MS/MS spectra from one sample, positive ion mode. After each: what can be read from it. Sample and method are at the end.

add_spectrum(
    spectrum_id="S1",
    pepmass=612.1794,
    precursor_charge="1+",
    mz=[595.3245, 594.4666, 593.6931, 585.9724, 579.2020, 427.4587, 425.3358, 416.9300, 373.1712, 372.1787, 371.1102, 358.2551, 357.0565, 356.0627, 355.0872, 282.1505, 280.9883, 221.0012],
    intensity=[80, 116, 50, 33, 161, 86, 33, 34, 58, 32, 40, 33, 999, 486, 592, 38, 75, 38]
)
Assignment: Reads as siloxane background ion. A better scan would help confirm this. Retention 44 s.

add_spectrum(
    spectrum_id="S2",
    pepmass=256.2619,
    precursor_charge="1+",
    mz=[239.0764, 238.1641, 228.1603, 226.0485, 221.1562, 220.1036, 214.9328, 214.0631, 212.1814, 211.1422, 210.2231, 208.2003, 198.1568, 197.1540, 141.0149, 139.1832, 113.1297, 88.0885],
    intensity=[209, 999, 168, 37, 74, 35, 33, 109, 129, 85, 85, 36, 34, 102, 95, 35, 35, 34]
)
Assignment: Best ion formula, uncertain: C16H34NO+. A better scan would help confirm this. Some main peaks are unassigned, so the spectrum may be mixed. Retention 80 s.

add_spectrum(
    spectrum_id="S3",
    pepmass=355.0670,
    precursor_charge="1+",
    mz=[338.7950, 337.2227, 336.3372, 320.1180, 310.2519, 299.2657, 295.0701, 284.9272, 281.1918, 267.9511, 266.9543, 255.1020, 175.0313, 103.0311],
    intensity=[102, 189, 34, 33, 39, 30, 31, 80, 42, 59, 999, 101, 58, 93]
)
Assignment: Reads as siloxane background ion. A better scan would help confirm this. Retention 4 s.

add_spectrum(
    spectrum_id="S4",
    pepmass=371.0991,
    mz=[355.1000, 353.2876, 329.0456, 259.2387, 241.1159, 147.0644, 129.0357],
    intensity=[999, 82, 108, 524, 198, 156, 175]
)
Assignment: Reads as siloxane background ion. A better scan would help confirm this. Retention 70 s.

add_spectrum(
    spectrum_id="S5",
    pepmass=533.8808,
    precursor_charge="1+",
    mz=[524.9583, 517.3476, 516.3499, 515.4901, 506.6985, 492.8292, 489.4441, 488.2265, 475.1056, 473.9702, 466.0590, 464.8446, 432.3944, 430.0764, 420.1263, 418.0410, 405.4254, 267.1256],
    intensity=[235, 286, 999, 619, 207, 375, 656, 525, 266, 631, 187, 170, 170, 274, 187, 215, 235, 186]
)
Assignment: Reads as inorganic or metal-containing ion. A better scan would help confirm this. Retention 59 s.

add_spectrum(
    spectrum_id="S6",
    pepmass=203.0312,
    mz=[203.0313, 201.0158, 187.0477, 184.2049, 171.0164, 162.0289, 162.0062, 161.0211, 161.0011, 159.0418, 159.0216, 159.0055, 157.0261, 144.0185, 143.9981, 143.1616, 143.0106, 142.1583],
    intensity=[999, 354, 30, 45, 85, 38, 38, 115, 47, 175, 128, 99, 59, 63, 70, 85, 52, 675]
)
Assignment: Neutral losses: C2H2O to 161.0211, CO2 to 159.0418. Retention 75 s.

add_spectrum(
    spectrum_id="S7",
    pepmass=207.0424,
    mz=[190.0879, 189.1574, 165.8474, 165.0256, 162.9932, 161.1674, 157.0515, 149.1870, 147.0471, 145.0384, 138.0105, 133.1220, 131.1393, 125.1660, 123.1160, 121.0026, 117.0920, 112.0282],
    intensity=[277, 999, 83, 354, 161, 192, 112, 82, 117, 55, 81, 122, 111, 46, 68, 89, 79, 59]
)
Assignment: No annotation. Retention 35 s.

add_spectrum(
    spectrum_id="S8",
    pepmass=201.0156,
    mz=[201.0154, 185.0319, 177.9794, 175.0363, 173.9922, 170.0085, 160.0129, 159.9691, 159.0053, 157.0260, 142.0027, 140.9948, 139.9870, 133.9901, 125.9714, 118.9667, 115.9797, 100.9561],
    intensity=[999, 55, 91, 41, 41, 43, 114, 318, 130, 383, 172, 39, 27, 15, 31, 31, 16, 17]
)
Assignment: Neutral losses: C2H2O to 159.0053, CO2 to 157.0260, C2H4O2 to 140.9948. Retention 30 s.

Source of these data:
Source: Mus musculus
Mass spectrometer: LTQ Orbitrap Velos Pro
Preparation in this study: Lung homogenized in ammonium bicarbonate; MPLEx chloroform/methanol extraction, lipid (organic) phase analysed by LC-MS/MS on LTQ Orbitrap Velos Pro, positive mode.
Study design: Lipidomics of mouse lung after infection with wild-type or mutant H7N9 influenza virus, compared with mock inoculation. Lungs were collected at 1, 2, 4 and 7 days after infection with about 5 biological replicates per group.
Method: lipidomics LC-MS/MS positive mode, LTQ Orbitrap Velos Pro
Time: 1 days
Material: lung
Project: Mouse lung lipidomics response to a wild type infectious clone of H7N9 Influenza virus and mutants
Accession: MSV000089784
